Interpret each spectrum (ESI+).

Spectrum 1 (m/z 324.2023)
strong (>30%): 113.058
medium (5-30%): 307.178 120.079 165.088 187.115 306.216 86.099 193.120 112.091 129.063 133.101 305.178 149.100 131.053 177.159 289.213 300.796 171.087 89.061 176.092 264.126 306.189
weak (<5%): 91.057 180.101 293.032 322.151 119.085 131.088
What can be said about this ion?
Formula candidates: C15H26N5O3+, score 0.62. Top candidate: [M+H]+ of C15H25N5O3. Assuming C15H26N5O3+: assigned ions: 180.101 C10H14NO2+, 177.159 C8H21N2O2+, 176.092 C8H10N5+, 171.087 C6H11N4O2+, 133.101 C10H13+, 119.085 C9H11+, 113.058 C6H9O2+. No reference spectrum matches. RT = 2.9 min

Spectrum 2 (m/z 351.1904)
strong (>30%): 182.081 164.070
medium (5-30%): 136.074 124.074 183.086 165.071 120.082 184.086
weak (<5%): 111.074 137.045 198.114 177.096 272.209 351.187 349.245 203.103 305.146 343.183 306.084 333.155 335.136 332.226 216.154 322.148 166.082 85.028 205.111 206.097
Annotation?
C18H27N2O5+; most likely C18H26N2O5 as [M+H]+. No structure assigned. This scan alone may not settle the call. (p = 0.75). RT = 3.1 min.
Annotated peaks: 351.187 precursor | 182.081 C9H12NO3+ | 164.070 C9H10NO2+ | 137.045 C4H9O5+ | 136.074 C8H10NO+

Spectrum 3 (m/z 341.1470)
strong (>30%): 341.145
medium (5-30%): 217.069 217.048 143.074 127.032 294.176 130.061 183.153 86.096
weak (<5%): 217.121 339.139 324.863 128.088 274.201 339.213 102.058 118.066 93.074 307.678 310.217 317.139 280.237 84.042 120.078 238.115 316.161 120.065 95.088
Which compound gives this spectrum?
Ion formula probably C17H22N2NaO4+. This ion alone may not settle the call. RT = 3.2 min

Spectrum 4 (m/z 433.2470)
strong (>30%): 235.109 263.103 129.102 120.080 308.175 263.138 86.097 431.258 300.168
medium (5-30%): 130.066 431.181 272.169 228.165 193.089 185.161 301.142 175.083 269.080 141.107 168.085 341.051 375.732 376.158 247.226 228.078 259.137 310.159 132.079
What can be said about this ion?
Fragments with one fitting formula: 132.079 C9H10N+, 129.102 C6H13N2O+, 120.080 C8H10N+, 86.097 C5H12N+. Often a marker: 120.080 (phenylalanine immonium), 86.097 (leucine or isoleucine immonium); isomers are possible. No formula scored well. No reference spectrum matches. RT = 3.2 min

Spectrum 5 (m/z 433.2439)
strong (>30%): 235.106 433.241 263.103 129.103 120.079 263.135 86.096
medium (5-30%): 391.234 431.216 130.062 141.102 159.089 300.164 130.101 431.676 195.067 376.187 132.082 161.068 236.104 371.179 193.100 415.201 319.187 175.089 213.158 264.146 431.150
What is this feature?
Precursor loses C2H2O to 391.234. Fragments with one fitting formula: 141.102 C7H13N2O+, 86.096 C5H12N+. Often a marker: 86.096 (leucine or isoleucine immonium); isomers are possible. No formula scored well. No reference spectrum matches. RT = 3.2 min

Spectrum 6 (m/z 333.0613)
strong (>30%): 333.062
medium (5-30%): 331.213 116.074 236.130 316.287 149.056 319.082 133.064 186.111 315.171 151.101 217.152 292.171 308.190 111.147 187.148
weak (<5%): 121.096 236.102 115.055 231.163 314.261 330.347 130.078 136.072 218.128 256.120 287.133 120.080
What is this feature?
Ion formula C12H14N4NaO4S+; adduct and structure open. This ion alone may not settle the call. RT = 3.2 min

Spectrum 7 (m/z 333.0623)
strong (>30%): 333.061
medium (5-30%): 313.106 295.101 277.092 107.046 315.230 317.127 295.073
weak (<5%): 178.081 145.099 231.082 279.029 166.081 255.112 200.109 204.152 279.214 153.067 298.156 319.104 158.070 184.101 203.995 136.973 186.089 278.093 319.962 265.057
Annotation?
Ion formula C12H14N4NaO4S+; adduct and structure open. This ion alone may not settle the call. RT = 3.2 min

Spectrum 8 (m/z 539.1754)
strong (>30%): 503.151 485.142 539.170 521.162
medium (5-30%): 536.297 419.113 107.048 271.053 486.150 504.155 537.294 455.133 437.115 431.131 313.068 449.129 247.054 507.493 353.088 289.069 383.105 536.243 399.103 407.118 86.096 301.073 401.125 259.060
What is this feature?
Precursor loses 3 H2O to 485.142. Fragments with one fitting formula: 86.096 C5H12N+. Often a marker: 86.096 (leucine or isoleucine immonium); isomers are possible. Formula candidates: C26H27N4O9+, score 0.22. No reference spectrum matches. RT = 3.3 min

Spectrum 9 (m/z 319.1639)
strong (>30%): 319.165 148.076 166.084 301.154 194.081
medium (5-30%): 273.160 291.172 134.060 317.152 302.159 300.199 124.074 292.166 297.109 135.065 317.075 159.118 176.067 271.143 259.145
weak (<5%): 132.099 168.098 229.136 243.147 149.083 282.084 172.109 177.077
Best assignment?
C17H23N2O4+; most likely C17H22N2O4 as [M+H]+. No structure assigned. This scan alone may not settle the call. (p = 0.78). RT = 3.3 min.
Ranked candidates for C17H22N2O4 [M+H]+: CCc1c(Cc2[nH]c(C(=O)O)c(C)c2CC)[nH]c(C(=O)O)c1C: 0.10 | other: 0.90
Annotated peaks: 319.165 precursor | 301.154 C17H21N2O3+ loss of H2O | 273.160 C16H21N2O2+ loss of CH2O2 | 271.143 C16H19N2O2+ loss of CH4O2 | 194.081 C10H12NO3+ | 148.076 C9H10NO+ | 134.060 C8H8NO+

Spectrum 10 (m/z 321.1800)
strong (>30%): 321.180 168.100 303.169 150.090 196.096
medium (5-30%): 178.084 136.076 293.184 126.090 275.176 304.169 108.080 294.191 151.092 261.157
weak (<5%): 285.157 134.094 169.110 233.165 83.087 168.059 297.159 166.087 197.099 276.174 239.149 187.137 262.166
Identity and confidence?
C17H25N2O4+; most likely C17H24N2O4 as [M+H]+. No structure assigned. (p = 0.89). RT = 3.4 min.
Annotated peaks: 321.180 precursor | 303.169 C17H23N2O3+ loss of H2O | 293.184 C16H25N2O3+ loss of CO | 261.157 C15H21N2O2+ loss of C2H4O2 | 196.096 C10H14NO3+ | 150.090 C9H12NO+ | 136.076 C8H10NO+ | 126.090 C7H12NO+ | 108.080 C7H10N+

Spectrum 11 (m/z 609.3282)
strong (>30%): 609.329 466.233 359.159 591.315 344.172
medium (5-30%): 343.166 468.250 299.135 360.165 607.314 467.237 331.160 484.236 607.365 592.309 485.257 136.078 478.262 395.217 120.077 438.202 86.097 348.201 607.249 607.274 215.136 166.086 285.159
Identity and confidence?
Precursor loses H2O to 591.315. Fragments with one fitting formula: 166.086 C9H12NO2+. Formula candidates: C36H46N2NaO5+, score 0.15. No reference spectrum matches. RT = 3.4 min

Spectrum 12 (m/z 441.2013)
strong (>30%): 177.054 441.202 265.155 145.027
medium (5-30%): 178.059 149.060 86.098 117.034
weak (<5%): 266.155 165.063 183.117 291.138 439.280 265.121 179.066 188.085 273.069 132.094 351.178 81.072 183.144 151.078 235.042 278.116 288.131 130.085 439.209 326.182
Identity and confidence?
[M+H]+ of C24H28N2O6, probably Diferuloyl putrescine, COc1cc(C=CC(=O)NCCCCNC(=O)C=Cc2ccc(O)c(OC)c2)ccc1O. This scan alone may not settle the call. (p = 0.78). RT = 3.4 min.
Ranked candidates for C24H28N2O6 [M+H]+: Diferuloyl putrescine, COc1cc(C=CC(=O)NCCCCNC(=O)C=Cc2ccc(O)c(OC)c2)ccc1O: 0.78 | other: 0.22
Annotated peaks: 441.202 precursor | 177.054 C10H9O3+ feruloyl acylium | 145.027 C9H5O2+ | 117.034 C8H5O+

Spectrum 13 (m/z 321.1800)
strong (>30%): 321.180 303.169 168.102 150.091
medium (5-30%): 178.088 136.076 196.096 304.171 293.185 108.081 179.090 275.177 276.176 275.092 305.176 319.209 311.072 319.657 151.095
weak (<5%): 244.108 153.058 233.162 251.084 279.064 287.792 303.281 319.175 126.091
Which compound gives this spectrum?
C17H25N2O4+; most likely C17H24N2O4 as [M+H]+. No structure assigned. This scan alone may not settle the call. (p = 0.74). RT = 3.4 min.
Annotated peaks: 321.180 precursor | 303.169 C17H23N2O3+ loss of H2O | 293.185 C16H25N2O3+ loss of CO | 196.096 C10H14NO3+ | 150.091 C9H12NO+ | 136.076 C8H10NO+ | 126.091 C7H12NO+ | 108.081 C7H10N+

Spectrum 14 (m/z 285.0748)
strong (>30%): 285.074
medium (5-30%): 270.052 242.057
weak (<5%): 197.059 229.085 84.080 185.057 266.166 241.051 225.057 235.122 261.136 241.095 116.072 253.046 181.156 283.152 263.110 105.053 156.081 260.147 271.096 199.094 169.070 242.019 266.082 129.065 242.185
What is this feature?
Fragments with one fitting formula: 129.065 C5H9N2O2+, 84.080 C5H10N+. Often a marker: 84.080 (lysine or pipecolate immonium); isomers are possible. No formula scored well. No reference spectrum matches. RT = 3.4 min

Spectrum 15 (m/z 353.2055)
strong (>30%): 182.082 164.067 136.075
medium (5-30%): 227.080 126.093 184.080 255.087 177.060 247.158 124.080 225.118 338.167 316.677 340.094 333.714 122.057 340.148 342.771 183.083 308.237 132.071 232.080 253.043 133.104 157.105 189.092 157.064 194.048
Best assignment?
Ion formula probably C18H29N2O5+. (p = 0.80). RT = 3.4 min.
Ranked candidates for C18H28N2O5 [M+H]+: CC(C)(C)OC(=O)NC(C=CC(=O)OC1CCC1)CC1CCNC1=O: 0.14 | other: 0.86
Annotated peaks: 182.082 C12H10N2+• | 157.064 C11H9O+ | 136.075 C8H10NO+

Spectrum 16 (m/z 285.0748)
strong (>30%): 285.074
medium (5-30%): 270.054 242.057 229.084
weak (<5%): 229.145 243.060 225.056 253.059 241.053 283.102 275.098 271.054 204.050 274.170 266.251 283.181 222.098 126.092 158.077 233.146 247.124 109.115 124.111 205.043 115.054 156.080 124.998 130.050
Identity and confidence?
Ion formula C16H13O5+; adduct and structure open. RT = 3.5 min

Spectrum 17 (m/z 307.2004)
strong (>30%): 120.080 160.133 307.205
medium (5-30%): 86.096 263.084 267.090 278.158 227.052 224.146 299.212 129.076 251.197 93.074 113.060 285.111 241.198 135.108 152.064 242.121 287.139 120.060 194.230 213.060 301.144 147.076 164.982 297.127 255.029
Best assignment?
C17H27N2O3+; most likely C17H26N2O3 as [M+H]+. No structure assigned. Much of the strong signal is not assigned to this ion. RT = 3.5 min

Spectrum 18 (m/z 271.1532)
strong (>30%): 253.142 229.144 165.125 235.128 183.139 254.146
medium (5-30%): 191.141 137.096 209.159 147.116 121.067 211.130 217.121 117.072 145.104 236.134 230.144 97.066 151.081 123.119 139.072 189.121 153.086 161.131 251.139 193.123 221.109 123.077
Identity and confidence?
Ion formula probably C14H23O5+. This ion alone may not settle the call. RT = 3.5 min

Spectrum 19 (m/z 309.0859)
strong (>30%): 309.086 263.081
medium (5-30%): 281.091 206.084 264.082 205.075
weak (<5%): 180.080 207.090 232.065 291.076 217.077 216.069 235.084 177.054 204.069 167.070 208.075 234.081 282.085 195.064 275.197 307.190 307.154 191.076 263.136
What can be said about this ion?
[M+H]+ of C17H12N2O4, probably Flazin, O=C(O)c1cc2c([nH]c3ccccc32)c(-c2ccc(CO)o2)n1. Likely class: Harmala alkaloids. (p = 0.79). RT = 3.5 min.
Ranked candidates for C17H12N2O4 [M+H]+: Flazin, O=C(O)c1cc2c([nH]c3ccccc32)c(-c2ccc(CO)o2)n1: 0.79 | other: 0.21
Annotated peaks: 309.086 precursor | 291.076 C17H11N2O3+ loss of H2O | 281.091 C16H13N2O3+ loss of CO | 263.081 C16H11N2O2+ loss of CH2O2 | 208.075 C14H10NO+ | 205.075 C14H9N2+ | 180.080 C13H10N+ | 177.054 C10H9O3+

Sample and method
Species: Mus musculus
Mass spectrometer: maXis
Study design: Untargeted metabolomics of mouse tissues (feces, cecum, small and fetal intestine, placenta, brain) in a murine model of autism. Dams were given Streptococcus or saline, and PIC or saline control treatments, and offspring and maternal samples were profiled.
Treatment: control with PIC
Material: feces
Study: CalTech murine model autism study
Repository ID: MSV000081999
